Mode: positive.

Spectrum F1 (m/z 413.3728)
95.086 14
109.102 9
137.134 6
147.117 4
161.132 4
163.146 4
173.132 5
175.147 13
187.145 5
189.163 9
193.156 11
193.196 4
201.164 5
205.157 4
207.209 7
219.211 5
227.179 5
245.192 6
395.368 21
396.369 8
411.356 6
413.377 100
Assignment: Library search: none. Formula candidates: C29H49O+ (score 0.17, explains 86%). Fragments with one fitting formula: 137.134 C10H17+, 109.102 C8H13+, 95.086 C7H11+. It comes off at 11.4 min.

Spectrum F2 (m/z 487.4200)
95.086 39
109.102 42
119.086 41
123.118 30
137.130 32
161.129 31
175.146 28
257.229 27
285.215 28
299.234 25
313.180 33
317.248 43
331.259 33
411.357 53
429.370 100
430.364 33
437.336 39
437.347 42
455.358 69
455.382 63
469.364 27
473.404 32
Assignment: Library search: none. No confident formula. Fragments with one fitting formula: 109.102 C8H13+, 95.086 C7H11+. It comes off at 11.5 min.

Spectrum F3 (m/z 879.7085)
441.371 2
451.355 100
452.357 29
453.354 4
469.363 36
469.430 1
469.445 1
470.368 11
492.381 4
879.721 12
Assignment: Tentative composition C58H96NaO4+. It comes off at 11.5 min.
Ranked candidates for C29H48O2 [2M+Na]+: CCC(CCC(C)C1CCC2C3C(=O)C=C4CC(O)CCC4(C)C3CCC12C)C(C)C 0.27; 6alpha-hydroxystigmast-4-en-3-one, CCC(CCC(C)C1CCC2C3CC(O)C4=CC(=O)CCC4(C)C3CCC12C)C(C)C 0.19; CC(C)CCCC(C)C1CCC2(C)C3=C(CCC12C)C1(C)CCC(O)C(C)C1CC3=O 0.04; something else 0.50
Annotated peaks: m/z 453.354 C34H45+; m/z 879.721 C58H96NaO4+ precursor

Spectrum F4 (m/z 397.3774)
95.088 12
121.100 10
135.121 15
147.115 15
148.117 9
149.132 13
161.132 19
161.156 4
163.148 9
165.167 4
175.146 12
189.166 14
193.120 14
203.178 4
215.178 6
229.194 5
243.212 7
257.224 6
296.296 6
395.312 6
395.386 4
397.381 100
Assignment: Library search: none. No confident formula. It comes off at 11.6 min.

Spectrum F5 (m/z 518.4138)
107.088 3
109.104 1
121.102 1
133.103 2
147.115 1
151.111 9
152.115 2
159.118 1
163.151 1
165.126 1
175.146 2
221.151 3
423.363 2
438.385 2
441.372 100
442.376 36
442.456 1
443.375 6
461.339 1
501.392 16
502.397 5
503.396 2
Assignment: C32H56NO4+; most likely C32H52O4 as [M+NH4]+. No structure assigned. A better scan would help confirm this. It comes off at 11.7 min.
Annotated peaks: m/z 151.111 C10H15O+; m/z 441.372 C30H49O2+ (loss of C2H7NO2); m/z 501.392 C32H53O4+ (loss of NH3)

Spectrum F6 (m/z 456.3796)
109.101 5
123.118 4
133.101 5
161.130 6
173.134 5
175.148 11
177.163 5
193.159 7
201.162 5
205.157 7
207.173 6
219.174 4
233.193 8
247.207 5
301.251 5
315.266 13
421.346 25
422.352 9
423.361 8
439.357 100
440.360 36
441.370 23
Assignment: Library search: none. Formula candidates: C25H50N3O4+ (score 0.33, explains 96%); C30H50NO2+ (score 0.22, explains 96%). It comes off at 11.7 min.

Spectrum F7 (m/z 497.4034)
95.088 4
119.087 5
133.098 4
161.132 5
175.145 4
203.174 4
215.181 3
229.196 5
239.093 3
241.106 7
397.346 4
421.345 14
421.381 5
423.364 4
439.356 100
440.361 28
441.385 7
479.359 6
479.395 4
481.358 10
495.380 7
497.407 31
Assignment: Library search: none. Formula candidates: C27H53N4O4+ (score 0.14, explains 82%). It comes off at 11.8 min.

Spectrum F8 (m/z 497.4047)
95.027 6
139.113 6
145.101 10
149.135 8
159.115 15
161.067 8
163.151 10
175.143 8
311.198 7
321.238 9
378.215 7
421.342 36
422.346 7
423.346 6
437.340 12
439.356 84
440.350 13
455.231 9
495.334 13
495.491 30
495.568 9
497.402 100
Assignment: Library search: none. No confident formula. Fragments with one fitting formula: 139.113 C9H15O+. It comes off at 12.1 min.

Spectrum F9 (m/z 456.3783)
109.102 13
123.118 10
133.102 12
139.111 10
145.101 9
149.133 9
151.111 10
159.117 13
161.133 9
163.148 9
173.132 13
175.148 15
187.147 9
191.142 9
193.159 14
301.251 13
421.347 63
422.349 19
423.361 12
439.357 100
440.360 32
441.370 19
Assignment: Tentative composition C30H50NO2+. This ion alone may not settle the call. It comes off at 12.1 min.
Annotated peaks: m/z 109.102 C8H13+; m/z 133.102 C10H13+; m/z 139.111 C9H15O+; m/z 145.101 C11H13+; m/z 151.111 C10H15O+; m/z 159.117 C12H15+; m/z 173.132 C13H17+; m/z 187.147 C14H19+; m/z 191.142 C13H19O+; m/z 193.159 C13H21O+; m/z 301.251 C21H33O+; m/z 421.347 C30H45O+ (loss of H2O + NH3); m/z 439.357 C30H47O2+ (loss of NH3)

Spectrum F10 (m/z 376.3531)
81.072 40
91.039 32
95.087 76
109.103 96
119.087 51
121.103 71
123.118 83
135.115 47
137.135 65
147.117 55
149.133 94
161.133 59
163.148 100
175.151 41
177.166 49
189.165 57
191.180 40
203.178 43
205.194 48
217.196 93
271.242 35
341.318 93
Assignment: C25H46NO+; most likely C25H42O as [M+NH4]+. No structure assigned. It comes off at 12.2 min.
Annotated peaks: m/z 109.103 C8H13+; m/z 119.087 C9H11+; m/z 147.117 C11H15+; m/z 189.165 C14H21+; m/z 203.178 C15H23+; m/z 205.194 C15H25+; m/z 217.196 C16H25+; m/z 341.318 C25H41+ (loss of H2O + NH3)

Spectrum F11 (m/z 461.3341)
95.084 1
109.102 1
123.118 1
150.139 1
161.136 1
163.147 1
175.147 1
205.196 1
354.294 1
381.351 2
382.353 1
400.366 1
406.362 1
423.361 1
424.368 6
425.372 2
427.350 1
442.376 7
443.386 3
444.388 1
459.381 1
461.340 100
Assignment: Tentative composition C30H46NaO2+. This ion alone may not settle the call. It comes off at 12.2 min.

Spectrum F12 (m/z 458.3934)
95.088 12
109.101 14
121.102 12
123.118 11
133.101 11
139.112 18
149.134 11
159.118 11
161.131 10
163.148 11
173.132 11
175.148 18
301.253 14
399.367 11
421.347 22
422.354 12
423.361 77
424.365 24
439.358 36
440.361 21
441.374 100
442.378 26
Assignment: C30H52NO2+; most likely C30H48O2 as [M+NH4]+. No structure assigned. A better scan would help confirm this. It comes off at 12.2 min.
Annotated peaks: m/z 109.101 C8H13+; m/z 133.101 C10H13+; m/z 139.112 C9H15O+; m/z 159.118 C12H15+; m/z 173.132 C13H17+; m/z 301.253 C21H33O+; m/z 423.361 C30H47O+ (loss of H2O + NH3); m/z 441.374 C30H49O2+ (loss of NH3)

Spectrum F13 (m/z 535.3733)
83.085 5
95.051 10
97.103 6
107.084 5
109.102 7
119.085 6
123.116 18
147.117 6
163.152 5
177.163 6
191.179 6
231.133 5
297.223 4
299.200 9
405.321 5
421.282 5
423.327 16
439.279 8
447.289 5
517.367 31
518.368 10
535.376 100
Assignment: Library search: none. Formula candidates: C30H51N2O6+ (score 0.17, explains 86%). Fragments with one fitting formula: 109.102 C8H13+, 83.085 C6H11+. It comes off at 12.3 min.

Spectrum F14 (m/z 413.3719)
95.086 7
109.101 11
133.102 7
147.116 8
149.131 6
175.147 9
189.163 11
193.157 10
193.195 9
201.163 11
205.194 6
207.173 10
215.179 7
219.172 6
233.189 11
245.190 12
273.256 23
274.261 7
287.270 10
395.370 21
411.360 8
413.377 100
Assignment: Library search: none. No confident formula. Fragments with one fitting formula: 95.086 C7H11+. It comes off at 12.4 min.

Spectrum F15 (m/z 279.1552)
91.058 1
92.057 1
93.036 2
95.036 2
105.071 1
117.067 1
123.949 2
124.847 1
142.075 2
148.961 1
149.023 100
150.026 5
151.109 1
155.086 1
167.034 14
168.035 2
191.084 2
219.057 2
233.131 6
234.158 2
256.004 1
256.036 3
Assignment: Tentative composition C14H24NaO4+. This ion alone may not settle the call. It comes off at 12.6 min.

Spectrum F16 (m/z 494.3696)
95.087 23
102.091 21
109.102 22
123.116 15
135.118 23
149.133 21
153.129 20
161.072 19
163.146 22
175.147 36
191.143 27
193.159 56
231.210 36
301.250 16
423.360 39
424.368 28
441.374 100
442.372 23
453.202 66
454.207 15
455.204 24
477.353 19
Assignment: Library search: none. No confident formula. Fragments with one fitting formula: 153.129 C10H17O+, 109.102 C8H13+, 95.087 C7H11+. It comes off at 12.6 min.

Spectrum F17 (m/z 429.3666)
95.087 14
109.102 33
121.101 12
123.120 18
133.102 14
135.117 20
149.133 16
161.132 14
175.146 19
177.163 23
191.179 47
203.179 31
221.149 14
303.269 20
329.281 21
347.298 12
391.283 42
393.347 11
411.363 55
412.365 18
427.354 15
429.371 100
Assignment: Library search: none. No confident formula. Precursor loses 2 H2O to 393.347. Fragments with one fitting formula: 109.102 C8H13+, 95.087 C7H11+. It comes off at 12.6 min.

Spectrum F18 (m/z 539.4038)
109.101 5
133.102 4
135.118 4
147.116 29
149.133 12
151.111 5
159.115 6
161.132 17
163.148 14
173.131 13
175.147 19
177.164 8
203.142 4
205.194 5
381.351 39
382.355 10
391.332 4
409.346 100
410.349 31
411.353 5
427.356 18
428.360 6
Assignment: C33H56NaO4+; most likely C33H56O4 as [M+Na]+. No structure assigned. This ion alone may not settle the call. It comes off at 13.0 min.
Annotated peaks: m/z 109.101 C8H13+; m/z 147.116 C11H15+; m/z 151.111 C10H15O+; m/z 177.164 C13H21+

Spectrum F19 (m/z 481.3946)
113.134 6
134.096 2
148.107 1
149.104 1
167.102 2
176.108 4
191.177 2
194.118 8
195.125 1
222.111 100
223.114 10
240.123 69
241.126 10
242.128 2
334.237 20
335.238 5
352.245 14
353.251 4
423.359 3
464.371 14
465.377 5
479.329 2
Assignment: Tentative composition C28H53N2O4+. A better scan would help confirm this. It comes off at 13.0 min.
Annotated peaks: m/z 194.118 C11H16NO2+; m/z 222.111 C12H16NO3+; m/z 240.123 C12H18NO4+; m/z 352.245 C20H34NO4+; m/z 464.371 C28H50NO4+ (loss of NH3)

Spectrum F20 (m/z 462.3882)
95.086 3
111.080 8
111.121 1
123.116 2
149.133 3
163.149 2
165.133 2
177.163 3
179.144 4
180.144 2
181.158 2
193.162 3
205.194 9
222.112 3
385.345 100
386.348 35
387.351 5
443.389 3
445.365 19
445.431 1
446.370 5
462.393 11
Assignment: C29H52NO3+; most likely C29H48O3 as [M+NH4]+. No structure assigned. A better scan would help confirm this. It comes off at 13.1 min.
Annotated peaks: m/z 111.080 C7H11O+; m/z 205.194 C15H25+; m/z 385.345 C27H45O+ (loss of C2H7NO2); m/z 445.365 C29H49O3+ (loss of NH3); m/z 462.393 C29H52NO3+ precursor

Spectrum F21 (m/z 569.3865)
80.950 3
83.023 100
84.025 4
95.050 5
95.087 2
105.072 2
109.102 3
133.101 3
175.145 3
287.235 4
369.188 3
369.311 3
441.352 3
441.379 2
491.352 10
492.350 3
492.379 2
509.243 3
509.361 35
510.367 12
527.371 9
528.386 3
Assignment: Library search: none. No confident formula. Precursor loses C2H4O2 to 509.361. Fragments with one fitting formula: 83.023 C3H3N2O+. It comes off at 13.4 min.

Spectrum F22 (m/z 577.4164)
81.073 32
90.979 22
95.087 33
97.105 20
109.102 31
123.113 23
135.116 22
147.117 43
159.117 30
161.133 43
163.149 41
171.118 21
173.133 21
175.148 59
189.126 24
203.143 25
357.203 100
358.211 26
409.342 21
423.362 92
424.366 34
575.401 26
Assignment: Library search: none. No confident formula. Fragments with one fitting formula: 109.102 C8H13+, 95.087 C7H11+. It comes off at 13.4 min.

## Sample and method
Source given for the study: eudicotyledons
Instrument: Maxis II q-TOF
Preparation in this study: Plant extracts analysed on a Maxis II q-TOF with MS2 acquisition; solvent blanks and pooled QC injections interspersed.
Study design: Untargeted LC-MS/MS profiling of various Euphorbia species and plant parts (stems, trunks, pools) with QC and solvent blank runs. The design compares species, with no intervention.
Study: Various plant parts
